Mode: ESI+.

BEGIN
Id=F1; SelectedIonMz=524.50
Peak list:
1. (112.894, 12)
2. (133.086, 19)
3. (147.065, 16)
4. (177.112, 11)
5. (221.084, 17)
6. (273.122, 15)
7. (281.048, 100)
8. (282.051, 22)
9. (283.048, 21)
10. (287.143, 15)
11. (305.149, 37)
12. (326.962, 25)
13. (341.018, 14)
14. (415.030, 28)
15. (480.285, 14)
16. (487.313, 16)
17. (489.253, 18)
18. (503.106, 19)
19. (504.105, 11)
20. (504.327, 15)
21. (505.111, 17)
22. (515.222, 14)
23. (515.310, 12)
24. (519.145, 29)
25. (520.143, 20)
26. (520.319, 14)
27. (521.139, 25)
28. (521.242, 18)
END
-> Reads as siloxane background ion. A better scan would help confirm this. Estimated probability 0.93. tR 630 s.

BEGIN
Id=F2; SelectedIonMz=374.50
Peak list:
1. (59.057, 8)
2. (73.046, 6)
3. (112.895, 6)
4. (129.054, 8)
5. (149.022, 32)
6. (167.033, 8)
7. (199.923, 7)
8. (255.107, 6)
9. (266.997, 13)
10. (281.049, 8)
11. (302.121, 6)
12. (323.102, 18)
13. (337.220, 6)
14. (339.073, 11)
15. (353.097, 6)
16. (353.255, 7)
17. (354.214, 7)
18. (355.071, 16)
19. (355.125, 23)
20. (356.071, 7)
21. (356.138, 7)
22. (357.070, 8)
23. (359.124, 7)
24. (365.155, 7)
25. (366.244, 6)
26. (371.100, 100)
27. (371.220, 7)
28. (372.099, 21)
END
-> Reads as siloxane background ion. A better scan would help confirm this. Estimated probability 0.93. tR 631 s.

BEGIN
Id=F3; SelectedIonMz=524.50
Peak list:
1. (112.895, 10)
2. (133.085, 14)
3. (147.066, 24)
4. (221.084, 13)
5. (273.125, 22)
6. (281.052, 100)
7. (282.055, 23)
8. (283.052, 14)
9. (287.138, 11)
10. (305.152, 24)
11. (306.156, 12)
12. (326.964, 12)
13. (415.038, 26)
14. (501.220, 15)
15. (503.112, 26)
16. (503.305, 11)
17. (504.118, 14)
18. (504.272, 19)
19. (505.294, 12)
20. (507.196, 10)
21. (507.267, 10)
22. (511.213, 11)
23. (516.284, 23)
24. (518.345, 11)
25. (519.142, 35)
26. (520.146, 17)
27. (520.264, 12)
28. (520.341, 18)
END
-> Reads as siloxane background ion. A better scan would help confirm this. Estimated probability 0.93. tR 631 s.

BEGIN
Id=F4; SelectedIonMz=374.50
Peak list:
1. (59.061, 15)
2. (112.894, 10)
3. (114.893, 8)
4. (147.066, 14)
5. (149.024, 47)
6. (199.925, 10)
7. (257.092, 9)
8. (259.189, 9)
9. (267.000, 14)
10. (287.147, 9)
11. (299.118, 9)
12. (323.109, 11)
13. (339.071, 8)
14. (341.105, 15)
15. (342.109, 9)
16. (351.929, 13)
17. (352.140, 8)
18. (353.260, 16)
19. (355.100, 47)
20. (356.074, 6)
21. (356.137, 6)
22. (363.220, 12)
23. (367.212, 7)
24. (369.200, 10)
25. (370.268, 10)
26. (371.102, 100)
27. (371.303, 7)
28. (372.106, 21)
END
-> Reads as siloxane background ion. A better scan would help confirm this. Estimated probability 0.93. tR 632 s.

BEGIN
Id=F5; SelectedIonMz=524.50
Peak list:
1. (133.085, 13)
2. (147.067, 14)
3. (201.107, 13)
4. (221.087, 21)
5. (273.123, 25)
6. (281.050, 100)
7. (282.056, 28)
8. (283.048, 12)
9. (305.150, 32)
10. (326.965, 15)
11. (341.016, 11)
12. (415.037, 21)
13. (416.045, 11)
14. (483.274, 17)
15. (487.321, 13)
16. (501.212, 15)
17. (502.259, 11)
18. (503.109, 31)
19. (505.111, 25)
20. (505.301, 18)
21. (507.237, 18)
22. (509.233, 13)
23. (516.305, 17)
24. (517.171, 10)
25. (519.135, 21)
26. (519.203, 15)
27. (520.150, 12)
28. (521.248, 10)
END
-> Reads as siloxane background ion. A better scan would help confirm this. Estimated probability 0.93. tR 632 s.

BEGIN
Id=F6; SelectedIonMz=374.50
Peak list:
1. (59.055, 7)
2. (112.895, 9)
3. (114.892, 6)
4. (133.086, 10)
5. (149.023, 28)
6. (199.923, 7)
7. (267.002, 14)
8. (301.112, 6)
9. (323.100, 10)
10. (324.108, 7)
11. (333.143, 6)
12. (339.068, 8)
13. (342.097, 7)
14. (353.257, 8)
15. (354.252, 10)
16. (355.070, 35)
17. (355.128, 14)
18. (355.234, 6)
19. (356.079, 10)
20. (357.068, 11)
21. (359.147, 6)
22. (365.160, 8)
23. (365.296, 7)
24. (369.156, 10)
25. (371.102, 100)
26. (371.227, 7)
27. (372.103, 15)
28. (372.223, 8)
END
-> Reads as siloxane background ion. A better scan would help confirm this. Estimated probability 0.93. tR 632 s.

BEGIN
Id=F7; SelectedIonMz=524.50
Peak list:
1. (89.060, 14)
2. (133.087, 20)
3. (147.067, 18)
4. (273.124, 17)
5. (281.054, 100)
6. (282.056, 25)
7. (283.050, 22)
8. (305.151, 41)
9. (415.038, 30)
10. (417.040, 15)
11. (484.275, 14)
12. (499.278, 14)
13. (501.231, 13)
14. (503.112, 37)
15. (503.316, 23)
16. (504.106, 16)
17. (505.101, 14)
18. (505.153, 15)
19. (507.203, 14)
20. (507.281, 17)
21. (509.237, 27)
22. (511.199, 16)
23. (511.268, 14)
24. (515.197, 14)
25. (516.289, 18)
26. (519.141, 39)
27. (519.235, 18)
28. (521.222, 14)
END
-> Reads as siloxane background ion. A better scan would help confirm this. Estimated probability 0.93. tR 632 s.

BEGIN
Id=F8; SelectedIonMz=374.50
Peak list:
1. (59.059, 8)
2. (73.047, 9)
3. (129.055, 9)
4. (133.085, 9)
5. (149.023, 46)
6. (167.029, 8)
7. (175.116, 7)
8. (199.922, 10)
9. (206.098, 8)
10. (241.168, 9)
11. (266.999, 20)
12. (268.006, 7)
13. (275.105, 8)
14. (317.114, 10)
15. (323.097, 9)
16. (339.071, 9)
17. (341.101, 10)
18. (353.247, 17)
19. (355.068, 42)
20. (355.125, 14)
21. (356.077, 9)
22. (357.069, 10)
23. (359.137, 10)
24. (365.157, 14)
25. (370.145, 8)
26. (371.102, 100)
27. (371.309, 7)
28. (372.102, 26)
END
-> Reads as siloxane background ion. A better scan would help confirm this. Estimated probability 0.93. tR 633 s.

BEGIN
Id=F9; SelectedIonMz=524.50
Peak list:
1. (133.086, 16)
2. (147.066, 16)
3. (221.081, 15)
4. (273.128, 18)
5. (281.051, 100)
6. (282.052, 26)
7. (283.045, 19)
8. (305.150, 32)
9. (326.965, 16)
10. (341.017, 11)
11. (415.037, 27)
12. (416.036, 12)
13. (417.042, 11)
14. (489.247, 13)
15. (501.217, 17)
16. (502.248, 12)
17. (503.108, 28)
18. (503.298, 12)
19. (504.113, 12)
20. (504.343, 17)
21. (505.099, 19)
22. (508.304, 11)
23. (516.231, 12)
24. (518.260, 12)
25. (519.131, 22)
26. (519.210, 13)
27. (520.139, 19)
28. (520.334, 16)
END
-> Reads as siloxane background ion. Estimated probability 0.95. tR 633 s.

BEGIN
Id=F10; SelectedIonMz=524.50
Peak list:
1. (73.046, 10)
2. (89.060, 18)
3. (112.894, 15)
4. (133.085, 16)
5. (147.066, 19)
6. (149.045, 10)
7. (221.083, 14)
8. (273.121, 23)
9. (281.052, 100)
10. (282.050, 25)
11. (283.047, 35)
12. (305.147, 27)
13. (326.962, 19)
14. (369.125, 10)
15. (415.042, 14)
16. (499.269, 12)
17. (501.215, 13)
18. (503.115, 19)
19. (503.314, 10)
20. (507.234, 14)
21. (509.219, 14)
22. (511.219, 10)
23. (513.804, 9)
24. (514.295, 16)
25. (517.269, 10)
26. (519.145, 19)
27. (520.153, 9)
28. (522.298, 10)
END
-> Reads as siloxane background ion. A better scan would help confirm this. Estimated probability 0.93. tR 634 s.

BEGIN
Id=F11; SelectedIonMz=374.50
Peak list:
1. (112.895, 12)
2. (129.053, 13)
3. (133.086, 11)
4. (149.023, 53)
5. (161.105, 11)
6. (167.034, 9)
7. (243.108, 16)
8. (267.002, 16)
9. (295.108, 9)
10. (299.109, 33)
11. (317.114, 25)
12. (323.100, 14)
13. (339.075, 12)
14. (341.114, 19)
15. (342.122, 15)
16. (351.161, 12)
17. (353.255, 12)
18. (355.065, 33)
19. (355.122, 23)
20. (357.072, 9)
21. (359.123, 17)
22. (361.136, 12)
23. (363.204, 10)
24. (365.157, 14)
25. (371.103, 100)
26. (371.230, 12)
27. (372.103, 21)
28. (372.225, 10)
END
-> Reads as siloxane background ion. A better scan would help confirm this. Estimated probability 0.93. tR 634 s.

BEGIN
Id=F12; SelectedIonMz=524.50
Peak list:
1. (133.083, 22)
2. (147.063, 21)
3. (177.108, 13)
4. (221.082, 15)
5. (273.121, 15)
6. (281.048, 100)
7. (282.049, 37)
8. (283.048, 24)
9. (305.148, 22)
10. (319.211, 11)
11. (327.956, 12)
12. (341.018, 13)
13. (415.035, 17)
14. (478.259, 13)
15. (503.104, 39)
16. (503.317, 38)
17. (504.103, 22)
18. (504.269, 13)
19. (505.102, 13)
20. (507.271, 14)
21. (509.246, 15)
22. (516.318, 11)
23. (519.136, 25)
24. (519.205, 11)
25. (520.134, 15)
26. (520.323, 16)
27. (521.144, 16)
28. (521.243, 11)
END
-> Reads as siloxane background ion. A better scan would help confirm this. Estimated probability 0.93. tR 634 s.

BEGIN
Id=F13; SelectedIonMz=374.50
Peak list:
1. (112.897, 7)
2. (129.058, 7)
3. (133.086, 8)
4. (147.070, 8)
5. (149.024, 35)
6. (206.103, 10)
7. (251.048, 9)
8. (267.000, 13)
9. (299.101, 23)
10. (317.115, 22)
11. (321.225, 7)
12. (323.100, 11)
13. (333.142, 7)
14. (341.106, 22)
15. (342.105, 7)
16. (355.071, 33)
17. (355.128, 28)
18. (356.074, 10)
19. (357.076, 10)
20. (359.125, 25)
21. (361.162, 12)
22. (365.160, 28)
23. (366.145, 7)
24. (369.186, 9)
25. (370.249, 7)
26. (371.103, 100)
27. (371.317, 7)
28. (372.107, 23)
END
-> Reads as siloxane background ion. A better scan would help confirm this. Estimated probability 0.93. tR 635 s.

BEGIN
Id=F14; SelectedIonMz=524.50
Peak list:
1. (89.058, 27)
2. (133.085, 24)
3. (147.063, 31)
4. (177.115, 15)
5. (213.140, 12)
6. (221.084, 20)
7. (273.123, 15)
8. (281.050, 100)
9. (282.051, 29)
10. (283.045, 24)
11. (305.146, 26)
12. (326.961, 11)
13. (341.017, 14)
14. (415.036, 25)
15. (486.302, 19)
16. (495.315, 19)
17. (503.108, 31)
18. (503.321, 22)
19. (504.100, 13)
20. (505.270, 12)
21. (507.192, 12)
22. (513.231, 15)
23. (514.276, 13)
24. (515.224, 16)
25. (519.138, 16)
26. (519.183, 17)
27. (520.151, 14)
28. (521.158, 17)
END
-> Reads as siloxane background ion. A better scan would help confirm this. Estimated probability 0.93. tR 635 s.

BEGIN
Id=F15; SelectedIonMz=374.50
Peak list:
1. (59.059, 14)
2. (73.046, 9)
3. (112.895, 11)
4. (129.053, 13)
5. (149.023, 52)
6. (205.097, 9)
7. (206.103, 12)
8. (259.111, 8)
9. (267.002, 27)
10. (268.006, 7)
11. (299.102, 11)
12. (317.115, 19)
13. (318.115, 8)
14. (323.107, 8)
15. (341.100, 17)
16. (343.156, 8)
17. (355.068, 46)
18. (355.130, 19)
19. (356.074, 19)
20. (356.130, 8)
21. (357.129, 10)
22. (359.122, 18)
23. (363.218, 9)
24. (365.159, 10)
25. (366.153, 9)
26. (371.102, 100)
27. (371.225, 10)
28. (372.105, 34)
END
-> Reads as siloxane background ion. A better scan would help confirm this. Estimated probability 0.93. tR 636 s.

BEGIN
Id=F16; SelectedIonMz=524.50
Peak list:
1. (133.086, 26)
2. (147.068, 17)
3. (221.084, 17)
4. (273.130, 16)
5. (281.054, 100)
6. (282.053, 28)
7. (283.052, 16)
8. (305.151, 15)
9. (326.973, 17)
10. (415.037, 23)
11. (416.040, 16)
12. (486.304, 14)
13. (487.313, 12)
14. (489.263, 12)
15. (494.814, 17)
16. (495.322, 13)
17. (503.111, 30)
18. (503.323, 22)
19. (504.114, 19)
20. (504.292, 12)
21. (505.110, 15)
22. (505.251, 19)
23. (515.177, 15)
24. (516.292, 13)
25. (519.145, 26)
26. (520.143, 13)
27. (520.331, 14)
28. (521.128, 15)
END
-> Reads as siloxane background ion. A better scan would help confirm this. Estimated probability 0.93. tR 636 s.

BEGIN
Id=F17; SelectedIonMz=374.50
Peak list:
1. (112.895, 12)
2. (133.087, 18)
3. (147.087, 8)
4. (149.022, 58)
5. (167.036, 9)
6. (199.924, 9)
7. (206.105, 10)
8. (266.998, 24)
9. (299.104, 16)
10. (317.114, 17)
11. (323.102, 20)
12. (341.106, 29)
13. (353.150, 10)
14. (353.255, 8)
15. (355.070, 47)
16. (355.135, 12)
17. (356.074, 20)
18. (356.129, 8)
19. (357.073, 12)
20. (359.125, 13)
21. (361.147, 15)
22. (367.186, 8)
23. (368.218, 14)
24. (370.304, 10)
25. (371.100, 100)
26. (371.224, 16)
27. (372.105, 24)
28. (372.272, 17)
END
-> Reads as siloxane background ion. A better scan would help confirm this. Estimated probability 0.93. tR 636 s.

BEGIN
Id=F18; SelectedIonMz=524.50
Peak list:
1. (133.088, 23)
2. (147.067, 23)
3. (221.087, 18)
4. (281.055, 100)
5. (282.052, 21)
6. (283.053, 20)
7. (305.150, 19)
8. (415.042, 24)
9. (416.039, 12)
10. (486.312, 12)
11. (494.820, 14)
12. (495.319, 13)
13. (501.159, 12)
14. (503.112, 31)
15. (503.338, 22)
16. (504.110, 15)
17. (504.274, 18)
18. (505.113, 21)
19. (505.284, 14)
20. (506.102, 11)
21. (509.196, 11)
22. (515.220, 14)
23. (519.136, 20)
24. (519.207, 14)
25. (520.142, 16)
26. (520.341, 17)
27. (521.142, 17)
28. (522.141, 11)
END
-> Reads as siloxane background ion. A better scan would help confirm this. Estimated probability 0.93. tR 637 s.

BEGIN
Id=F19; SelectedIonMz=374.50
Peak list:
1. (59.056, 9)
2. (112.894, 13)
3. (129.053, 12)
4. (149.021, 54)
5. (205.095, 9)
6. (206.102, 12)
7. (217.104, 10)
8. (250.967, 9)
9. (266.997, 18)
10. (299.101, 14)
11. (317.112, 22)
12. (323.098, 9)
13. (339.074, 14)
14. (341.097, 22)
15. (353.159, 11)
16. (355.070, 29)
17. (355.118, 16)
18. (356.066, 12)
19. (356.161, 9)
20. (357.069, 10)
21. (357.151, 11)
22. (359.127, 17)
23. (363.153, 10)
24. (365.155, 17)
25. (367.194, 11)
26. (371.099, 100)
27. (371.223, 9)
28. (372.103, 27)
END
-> Reads as siloxane background ion. A better scan would help confirm this. Estimated probability 0.93. tR 637 s.

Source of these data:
Sample origin: Homo sapiens
Mass spectrometer: TripleTOF 5600+
Run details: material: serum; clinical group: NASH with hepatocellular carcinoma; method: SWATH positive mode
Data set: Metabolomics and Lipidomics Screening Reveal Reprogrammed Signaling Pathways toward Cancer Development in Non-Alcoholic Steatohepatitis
